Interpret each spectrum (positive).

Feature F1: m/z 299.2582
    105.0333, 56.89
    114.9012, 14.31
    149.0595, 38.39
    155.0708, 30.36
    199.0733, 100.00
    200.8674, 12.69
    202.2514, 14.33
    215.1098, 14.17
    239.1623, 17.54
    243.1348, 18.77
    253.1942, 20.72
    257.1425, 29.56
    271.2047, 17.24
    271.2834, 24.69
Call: Tentative composition C18H35O3+. A better scan would help confirm this. tR 14.0 min.

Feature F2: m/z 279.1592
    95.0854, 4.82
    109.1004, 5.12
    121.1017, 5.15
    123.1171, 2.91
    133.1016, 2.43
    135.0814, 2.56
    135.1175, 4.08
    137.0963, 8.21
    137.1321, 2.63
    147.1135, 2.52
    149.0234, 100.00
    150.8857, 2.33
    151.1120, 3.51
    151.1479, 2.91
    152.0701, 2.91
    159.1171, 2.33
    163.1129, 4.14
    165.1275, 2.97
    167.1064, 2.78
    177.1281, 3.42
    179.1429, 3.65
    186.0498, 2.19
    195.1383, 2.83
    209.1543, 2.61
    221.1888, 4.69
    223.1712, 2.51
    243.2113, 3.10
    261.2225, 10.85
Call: C16H23O4+; most likely C16H22O4 as [M+H]+. No structure assigned. Class: Benzene and substituted derivatives. Estimated probability 1.00. tR 14.1 min.
Possible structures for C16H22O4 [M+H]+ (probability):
Dibutyl phthalate, CCCCOC(=O)c1ccccc1C(=O)OCCCC 27%
Diisobutyl phthalate, CC(C)COC(=O)c1ccccc1C(=O)OCC(C)C 8%
Octyl hydrogen phthalate, CCCCCCCCOC(=O)c1ccccc1C(=O)O 5%
di-sec-butyl phthalate, CCC(C)OC(=O)c1ccccc1C(=O)OC(C)CC 4%
MEHP, CCCCC(CC)COC(=O)c1ccccc1C(=O)O 3%
something else 53%

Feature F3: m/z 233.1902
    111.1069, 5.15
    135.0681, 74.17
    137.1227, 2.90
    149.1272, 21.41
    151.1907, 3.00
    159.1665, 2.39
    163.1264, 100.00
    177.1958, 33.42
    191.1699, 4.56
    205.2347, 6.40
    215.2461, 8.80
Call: The ion is C16H25O+. A better scan would help confirm this. Much of the strong signal is not assigned to this ion. tR 14.2 min.

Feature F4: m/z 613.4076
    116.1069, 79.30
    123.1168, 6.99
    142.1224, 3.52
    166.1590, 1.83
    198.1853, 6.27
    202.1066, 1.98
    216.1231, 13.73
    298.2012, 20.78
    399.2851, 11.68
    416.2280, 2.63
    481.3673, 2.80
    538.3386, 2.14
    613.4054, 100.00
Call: C32H57N2O9+; most likely C32H56N2O9 as [M+H]+. No structure assigned. Estimated probability 0.75. tR 14.3 min.

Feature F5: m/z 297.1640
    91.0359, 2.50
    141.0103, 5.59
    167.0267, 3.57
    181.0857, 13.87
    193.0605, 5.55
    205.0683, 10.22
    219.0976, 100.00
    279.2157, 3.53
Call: The ion is C23H21+. A better scan would help confirm this. Much of the strong signal is not assigned to this ion. tR 14.4 min.

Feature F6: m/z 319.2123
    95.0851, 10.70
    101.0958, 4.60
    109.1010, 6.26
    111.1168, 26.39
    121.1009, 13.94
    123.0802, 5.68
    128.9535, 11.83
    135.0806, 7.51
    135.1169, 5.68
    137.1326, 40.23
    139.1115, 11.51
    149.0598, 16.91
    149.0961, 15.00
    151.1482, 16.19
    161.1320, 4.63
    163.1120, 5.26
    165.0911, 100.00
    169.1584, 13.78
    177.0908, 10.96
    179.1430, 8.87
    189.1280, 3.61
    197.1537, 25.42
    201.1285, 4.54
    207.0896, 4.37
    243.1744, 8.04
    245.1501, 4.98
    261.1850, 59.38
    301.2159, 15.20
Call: Tentative formulas, best first: C17H27N4O2+ 0.30. Small ions: 151.1482 C11H19+, 137.1326 C10H17+, 111.1168 C8H15+. tR 14.6 min.

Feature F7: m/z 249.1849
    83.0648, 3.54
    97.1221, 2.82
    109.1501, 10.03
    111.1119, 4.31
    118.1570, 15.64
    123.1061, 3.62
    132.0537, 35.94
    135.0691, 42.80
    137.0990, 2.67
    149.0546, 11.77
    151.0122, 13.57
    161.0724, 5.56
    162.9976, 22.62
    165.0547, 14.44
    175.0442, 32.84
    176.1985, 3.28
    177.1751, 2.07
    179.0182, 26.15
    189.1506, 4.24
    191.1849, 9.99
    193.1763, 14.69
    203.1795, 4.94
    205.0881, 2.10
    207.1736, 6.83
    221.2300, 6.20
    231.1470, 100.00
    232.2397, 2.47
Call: The ion is C16H25O2+. A better scan would help confirm this. Much of the strong signal is not assigned to this ion. tR 14.7 min.

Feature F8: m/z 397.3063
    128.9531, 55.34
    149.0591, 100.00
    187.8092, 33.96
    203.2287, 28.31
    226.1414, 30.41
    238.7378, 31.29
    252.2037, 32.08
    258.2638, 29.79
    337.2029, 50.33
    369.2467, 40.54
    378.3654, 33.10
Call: Tentative composition C22H41N2O4+. A better scan would help confirm this. tR 14.7 min.

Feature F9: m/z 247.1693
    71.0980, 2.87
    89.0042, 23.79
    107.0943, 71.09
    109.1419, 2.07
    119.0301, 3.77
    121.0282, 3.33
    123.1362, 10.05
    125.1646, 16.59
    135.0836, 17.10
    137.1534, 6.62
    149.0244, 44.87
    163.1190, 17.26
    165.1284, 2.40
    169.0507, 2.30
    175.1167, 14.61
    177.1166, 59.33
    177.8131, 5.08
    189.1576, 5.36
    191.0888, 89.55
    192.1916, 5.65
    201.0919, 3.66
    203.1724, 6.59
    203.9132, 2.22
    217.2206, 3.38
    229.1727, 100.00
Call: The ion is C16H23O2+. A better scan would help confirm this. Much of the strong signal is not assigned to this ion. tR 14.9 min.

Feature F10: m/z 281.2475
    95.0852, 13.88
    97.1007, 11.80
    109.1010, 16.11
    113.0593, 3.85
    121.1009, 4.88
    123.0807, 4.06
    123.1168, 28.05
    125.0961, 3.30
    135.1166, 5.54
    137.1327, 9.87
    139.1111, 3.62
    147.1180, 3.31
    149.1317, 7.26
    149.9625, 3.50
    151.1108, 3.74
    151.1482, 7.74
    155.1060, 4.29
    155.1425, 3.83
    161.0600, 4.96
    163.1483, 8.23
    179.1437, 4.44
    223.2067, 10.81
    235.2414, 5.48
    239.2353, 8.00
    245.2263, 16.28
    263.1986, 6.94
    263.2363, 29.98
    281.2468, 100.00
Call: The ion is C18H33O2+. A better scan would help confirm this. Estimated probability 0.94. tR 15.2 min.

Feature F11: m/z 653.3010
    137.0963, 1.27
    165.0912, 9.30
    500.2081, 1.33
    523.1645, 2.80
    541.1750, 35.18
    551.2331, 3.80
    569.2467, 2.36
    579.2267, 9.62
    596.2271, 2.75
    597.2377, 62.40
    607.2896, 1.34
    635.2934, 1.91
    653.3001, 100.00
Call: Neutral losses: C4H8 to 597.2377. Small ions: 165.0912 C10H13O2+. tR 15.7 min.

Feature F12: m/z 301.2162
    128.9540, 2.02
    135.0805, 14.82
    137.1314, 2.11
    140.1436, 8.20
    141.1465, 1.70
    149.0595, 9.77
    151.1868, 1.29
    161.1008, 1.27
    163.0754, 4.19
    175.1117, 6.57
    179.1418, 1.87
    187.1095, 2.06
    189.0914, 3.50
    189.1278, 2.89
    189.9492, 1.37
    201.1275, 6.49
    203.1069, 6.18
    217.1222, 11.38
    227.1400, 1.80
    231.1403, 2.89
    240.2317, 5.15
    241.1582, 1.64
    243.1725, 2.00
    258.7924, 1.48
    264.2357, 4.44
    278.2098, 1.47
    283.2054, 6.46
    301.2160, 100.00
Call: Peaks explained: 217.1222 C14H17O2+, 135.0805 C9H11O+. C20H29O2+; most likely C20H28O2 as [M+H]+. No structure assigned. Estimated probability 0.79. tR 15.8 min.

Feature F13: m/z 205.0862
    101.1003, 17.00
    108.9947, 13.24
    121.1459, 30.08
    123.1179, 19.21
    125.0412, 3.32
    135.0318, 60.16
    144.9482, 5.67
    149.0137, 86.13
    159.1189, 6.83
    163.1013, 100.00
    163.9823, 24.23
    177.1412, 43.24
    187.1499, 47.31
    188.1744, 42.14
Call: Tentative composition C12H13O3+. A better scan would help confirm this. Much of the strong signal is not assigned to this ion. tR 15.8 min.

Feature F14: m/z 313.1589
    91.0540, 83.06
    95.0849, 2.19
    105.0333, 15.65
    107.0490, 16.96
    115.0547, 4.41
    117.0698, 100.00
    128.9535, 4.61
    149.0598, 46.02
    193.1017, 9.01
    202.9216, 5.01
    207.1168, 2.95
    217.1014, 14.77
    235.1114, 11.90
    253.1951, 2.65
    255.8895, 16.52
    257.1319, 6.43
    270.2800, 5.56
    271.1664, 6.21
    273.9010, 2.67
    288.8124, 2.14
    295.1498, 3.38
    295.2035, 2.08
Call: Neutral losses: C6H6 to 235.1114. Small ions: 117.0698 C9H9+, 107.0490 C7H7O+, 91.0540 C7H7+. Commonly read as 91.0540 (benzyl or tropylium), though other structures fit. tR 15.9 min.

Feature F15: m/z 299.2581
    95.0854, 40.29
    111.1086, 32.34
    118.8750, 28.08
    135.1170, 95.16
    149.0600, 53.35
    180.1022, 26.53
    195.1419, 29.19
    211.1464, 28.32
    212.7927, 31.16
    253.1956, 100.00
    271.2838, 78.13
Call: The ion is C18H35O3+. A better scan would help confirm this. tR 16.1 min.

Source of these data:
Organism or sample type: Homo sapiens
Mass spectrometer: LTQ Orbitrap Velos
Preparation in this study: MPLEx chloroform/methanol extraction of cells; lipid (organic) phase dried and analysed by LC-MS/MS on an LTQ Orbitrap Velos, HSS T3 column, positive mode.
Material: primary lung fibroblasts
Method: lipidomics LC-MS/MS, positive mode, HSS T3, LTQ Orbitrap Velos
Time: 36 h
Treatment: icMERS-CoV infection
Dataset: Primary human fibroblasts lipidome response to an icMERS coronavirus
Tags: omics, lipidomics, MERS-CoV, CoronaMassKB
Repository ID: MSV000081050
